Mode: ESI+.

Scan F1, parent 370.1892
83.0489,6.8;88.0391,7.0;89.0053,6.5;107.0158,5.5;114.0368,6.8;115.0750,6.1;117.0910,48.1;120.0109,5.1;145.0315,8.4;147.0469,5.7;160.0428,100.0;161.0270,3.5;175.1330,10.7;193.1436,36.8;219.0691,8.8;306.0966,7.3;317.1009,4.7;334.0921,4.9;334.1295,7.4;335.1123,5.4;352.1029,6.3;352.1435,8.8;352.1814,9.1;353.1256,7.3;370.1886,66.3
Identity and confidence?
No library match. No confident formula. Fragments with one fitting formula: 88.0391 C3H6NO2+. Eluted at 206 s.

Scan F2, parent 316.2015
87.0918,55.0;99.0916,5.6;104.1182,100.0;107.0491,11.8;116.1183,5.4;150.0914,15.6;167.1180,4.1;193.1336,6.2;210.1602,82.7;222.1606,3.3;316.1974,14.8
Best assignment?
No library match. No confident formula. Fragments with one fitting formula: 116.1183 C5H14N3+, 104.1182 C4H14N3+, 99.0916 C5H11N2+, 87.0918 C4H11N2+. Eluted at 208 s.

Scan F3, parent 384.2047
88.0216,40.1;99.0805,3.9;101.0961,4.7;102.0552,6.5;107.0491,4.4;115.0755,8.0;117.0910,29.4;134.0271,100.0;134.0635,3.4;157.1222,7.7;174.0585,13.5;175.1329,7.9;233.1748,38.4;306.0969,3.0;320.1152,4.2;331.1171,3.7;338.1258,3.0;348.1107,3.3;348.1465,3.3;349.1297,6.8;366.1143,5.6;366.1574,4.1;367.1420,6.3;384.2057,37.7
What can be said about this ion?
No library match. No confident formula. Fragments with one fitting formula: 102.0552 C4H8NO2+. Eluted at 220 s.

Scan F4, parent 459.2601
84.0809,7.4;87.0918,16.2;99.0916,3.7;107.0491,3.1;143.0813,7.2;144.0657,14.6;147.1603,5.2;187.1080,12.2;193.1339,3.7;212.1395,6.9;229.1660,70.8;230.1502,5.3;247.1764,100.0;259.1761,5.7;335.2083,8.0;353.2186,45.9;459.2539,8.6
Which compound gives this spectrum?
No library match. No confident formula. Fragments with one fitting formula: 147.1603 C6H19N4+, 144.0657 C6H10NO3+, 143.0813 C6H11N2O2+, 87.0918 C4H11N2+, 84.0809 C5H10N+. Eluted at 226 s.

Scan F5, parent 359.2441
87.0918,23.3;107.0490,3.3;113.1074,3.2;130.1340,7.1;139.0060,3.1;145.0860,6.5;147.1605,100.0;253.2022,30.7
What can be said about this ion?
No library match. No confident formula. Fragments with one fitting formula: 147.1605 C6H19N4+, 130.1340 C6H16N3+, 87.0918 C4H11N2+. Eluted at 235 s.

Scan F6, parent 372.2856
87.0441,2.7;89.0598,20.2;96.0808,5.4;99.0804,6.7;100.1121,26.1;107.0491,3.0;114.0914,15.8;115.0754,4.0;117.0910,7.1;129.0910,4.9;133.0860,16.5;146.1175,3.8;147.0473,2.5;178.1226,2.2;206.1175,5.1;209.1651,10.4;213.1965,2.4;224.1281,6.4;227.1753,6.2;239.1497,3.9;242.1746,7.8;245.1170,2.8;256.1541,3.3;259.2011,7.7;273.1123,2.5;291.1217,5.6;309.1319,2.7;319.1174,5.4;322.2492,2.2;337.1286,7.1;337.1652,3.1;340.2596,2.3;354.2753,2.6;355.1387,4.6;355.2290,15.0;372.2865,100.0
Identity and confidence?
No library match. No confident formula. Fragments with one fitting formula: 100.1121 C6H14N+, 96.0808 C6H10N+, 89.0598 C4H9O2+, 87.0441 C4H7O2+. Eluted at 252 s.

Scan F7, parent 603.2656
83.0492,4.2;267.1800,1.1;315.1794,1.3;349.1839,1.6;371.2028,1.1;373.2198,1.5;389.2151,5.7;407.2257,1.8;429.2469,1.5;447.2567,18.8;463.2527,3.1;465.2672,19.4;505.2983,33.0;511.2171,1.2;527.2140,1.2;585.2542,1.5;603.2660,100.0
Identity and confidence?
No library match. No confident formula. Eluted at 255 s.

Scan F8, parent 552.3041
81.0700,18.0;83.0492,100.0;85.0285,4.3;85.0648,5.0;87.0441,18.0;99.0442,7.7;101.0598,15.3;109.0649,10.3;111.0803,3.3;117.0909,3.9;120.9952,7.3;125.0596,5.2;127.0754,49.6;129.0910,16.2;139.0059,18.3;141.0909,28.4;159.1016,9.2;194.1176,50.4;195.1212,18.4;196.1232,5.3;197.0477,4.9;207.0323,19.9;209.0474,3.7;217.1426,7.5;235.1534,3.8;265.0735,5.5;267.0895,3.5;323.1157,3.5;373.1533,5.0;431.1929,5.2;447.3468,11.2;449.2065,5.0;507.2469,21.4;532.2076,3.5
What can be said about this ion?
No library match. No confident formula. Fragments with one fitting formula: 109.0649 C7H9O+, 99.0442 C5H7O2+, 87.0441 C4H7O2+, 81.0700 C6H9+. Eluted at 256 s.

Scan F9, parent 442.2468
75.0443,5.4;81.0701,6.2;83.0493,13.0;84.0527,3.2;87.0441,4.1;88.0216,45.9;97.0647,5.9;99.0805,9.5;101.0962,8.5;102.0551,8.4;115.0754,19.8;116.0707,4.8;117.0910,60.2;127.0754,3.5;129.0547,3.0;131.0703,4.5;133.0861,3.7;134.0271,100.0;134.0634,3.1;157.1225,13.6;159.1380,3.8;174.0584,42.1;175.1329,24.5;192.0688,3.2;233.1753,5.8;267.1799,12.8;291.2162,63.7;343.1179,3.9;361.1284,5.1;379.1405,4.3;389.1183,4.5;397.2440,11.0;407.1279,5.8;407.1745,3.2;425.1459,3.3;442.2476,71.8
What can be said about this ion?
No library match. No confident formula. Fragments with one fitting formula: 157.1225 C9H17O2+, 102.0551 C4H8NO2+, 83.0493 C5H7O+, 81.0701 C6H9+, 75.0443 C3H7O2+. Eluted at 262 s.

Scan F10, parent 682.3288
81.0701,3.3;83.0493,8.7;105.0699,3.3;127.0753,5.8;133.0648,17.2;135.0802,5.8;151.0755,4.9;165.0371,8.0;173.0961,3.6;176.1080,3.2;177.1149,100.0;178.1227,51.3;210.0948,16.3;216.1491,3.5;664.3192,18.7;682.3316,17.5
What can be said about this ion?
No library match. No confident formula. Fragments with one fitting formula: 83.0493 C5H7O+. Eluted at 268 s.

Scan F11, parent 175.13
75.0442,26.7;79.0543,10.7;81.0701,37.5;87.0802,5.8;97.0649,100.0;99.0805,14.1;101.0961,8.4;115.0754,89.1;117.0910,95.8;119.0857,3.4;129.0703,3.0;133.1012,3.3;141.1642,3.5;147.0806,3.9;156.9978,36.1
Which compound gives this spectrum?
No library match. No confident formula. Eluted at 273 s.

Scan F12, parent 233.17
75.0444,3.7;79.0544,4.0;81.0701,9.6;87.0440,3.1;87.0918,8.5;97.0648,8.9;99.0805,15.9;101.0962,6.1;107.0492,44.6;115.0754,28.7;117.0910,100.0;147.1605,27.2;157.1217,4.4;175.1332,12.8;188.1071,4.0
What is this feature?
The ion at 117.0910 would be the monomer if this is a proton-bound dimer. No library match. No confident formula. Fragments with one fitting formula: 87.0918 C4H11N2+. Eluted at 276 s.

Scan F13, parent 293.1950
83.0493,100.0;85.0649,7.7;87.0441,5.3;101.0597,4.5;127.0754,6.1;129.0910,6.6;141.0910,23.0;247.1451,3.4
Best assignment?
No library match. No confident formula. Fragments with one fitting formula: 87.0441 C4H7O2+, 83.0493 C5H7O+. Eluted at 281 s.

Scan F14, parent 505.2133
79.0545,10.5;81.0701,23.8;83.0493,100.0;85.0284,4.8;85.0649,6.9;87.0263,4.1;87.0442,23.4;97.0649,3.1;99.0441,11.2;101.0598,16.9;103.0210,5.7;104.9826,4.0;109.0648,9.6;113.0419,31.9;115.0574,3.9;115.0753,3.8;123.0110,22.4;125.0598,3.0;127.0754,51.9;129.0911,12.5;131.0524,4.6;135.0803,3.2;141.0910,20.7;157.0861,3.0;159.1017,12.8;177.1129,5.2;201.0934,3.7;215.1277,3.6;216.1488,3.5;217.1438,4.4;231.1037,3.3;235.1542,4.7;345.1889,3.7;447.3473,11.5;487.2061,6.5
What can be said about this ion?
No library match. No confident formula. Fragments with one fitting formula: 101.0598 C5H9O2+, 87.0442 C4H7O2+, 83.0493 C5H7O+, 81.0701 C6H9+, 79.0545 C6H7+. Eluted at 293 s.

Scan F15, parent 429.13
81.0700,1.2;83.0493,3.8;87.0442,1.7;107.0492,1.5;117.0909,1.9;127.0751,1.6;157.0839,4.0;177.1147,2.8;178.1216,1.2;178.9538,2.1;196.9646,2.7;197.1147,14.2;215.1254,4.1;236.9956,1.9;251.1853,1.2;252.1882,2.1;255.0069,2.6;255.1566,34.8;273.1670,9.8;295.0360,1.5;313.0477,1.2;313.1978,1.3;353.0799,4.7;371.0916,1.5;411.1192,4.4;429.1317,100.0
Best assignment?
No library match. No confident formula. Fragments with one fitting formula: 83.0493 C5H7O+. Eluted at 295 s.

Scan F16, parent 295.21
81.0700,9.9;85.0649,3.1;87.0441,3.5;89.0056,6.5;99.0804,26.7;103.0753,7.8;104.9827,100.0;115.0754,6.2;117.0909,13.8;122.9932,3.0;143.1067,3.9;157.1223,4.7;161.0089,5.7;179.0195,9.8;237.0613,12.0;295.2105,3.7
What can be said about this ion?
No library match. No confident formula. Fragments with one fitting formula: 81.0700 C6H9+. Eluted at 299 s.

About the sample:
Source given for the study: environmental samples
Mass spectrometer: Q Exactive
Preparation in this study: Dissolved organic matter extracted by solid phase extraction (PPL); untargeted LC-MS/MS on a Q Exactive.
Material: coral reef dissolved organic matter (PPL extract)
Setting: coral reef incubation experiment
Extract: solid phase extraction PPL
Project: Coral reef DOM - REACTOME Hawaii 2017
Repository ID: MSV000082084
